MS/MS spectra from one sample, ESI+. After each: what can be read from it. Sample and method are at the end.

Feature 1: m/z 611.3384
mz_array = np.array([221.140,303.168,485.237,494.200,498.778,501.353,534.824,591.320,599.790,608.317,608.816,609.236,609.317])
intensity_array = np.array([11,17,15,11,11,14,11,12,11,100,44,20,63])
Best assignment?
Tentative composition C33H45N4O7+. The selected precursor is its M+2 isotope peak. Elutes at 229 s.

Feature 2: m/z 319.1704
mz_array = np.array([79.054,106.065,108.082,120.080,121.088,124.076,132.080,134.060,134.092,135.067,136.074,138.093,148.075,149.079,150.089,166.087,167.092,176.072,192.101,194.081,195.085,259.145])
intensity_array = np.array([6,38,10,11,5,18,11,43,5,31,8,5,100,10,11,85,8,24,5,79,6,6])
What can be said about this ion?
Ion C17H23N2O4+, likely [M+H]+ of C17H22N2O4; structure open. Estimated probability 0.87. Elutes at 228 s.
Peak formulas, by exact mass: 79.054 C6H7+; 106.065 C7H8N+; 108.082 C7H10N+; 120.080 C8H10N+ (C9H13NO4 lost); 124.076 C7H10NO+ (C10H13NO3 lost); 132.080 C9H10N+ (C8H13NO4 lost); 134.060 C8H8NO+ (C9H15NO3 lost); 136.074 C8H10NO+ (C9H13NO3 lost); 148.075 C9H10NO+ (C8H13NO3 lost); 150.089 C9H12NO+ (C8H11NO3 lost); 192.101 C11H14NO2+ (C6H9NO2 lost); 194.081 C10H12NO3+ (C7H11NO lost); 259.145 C15H19N2O2+ (C2H4O2 lost)

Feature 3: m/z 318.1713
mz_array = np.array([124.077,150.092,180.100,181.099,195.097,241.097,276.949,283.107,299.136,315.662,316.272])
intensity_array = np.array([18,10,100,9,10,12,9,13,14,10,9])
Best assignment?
Tentative composition C18H24NO4+. This scan alone may not settle the call. Estimated probability 0.80. Elutes at 206 s.
Peak formulas, by exact mass: 124.077 C7H10NO+ (C11H14O3 lost); 150.092 C9H12NO+ (C9H12O3 lost); 180.100 C10H14NO2+ (C8H10O2 lost); 181.099 C14H13+ (C4H11NO4 lost)

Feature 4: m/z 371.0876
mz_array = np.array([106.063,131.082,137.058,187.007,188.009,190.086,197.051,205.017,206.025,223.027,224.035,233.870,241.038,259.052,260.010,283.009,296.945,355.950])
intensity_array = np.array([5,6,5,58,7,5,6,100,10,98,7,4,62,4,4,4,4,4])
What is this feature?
Reads as metal adduct ion. Estimated probability 0.55. Elutes at 175 s.

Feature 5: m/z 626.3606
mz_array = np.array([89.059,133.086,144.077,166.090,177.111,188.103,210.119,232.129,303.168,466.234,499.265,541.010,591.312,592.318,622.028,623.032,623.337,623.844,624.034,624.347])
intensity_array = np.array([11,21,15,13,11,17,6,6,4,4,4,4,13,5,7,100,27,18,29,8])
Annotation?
Tentative composition C34H49N4O7+. The selected precursor is its M+1 isotope peak. Elutes at 246 s.

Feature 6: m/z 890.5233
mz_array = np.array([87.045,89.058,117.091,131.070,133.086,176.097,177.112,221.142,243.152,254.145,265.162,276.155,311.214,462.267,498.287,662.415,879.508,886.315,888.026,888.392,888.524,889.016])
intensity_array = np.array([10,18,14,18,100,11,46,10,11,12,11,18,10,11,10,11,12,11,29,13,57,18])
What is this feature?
Tentative composition C47H69N8O9+. The selected precursor is its M+1 isotope peak. Estimated probability 0.65. Elutes at 267 s.

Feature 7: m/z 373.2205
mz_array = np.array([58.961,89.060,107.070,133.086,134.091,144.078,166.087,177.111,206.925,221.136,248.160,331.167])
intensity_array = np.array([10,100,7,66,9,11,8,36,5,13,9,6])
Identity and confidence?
Probably not a sample metabolite as such: magnesium adduct ion, MgC17H35NO4S+. Estimated probability 0.54. Elutes at 217 s.

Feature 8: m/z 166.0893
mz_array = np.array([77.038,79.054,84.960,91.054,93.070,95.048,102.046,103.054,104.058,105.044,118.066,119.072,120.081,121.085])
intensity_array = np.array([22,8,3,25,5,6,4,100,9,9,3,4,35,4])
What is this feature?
[M+H]+ of C9H11NO2; a weak lead is Phenylalanine, NC(Cc1ccccc1)C(=O)O or something close to it. Estimated probability 0.53. Elutes at 30 s.
Peak formulas, by exact mass: 77.038 C6H5+ (C3H7NO2 lost); 79.054 C6H7+ (C3H5NO2 lost); 91.054 C7H7+ (C2H5NO2 lost); 93.070 C7H9+ (C2H3NO2 lost); 95.048 C6H7O+ (C3H5NO lost); 103.054 C8H7+ (CH5NO2 lost); 120.081 C8H10N+ (CH2O2 lost)
Ranked candidates for C9H11NO2 [M+H]+: Phenylalanine, NC(Cc1ccccc1)C(=O)O, p=0.35; not listed, p=0.65

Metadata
Organism: Homo sapiens
MS platform: maXis
Preparation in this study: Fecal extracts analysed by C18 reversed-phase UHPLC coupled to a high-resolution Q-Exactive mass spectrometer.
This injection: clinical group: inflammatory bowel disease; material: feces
Data set: IBD Severity Part 2 Human Samples
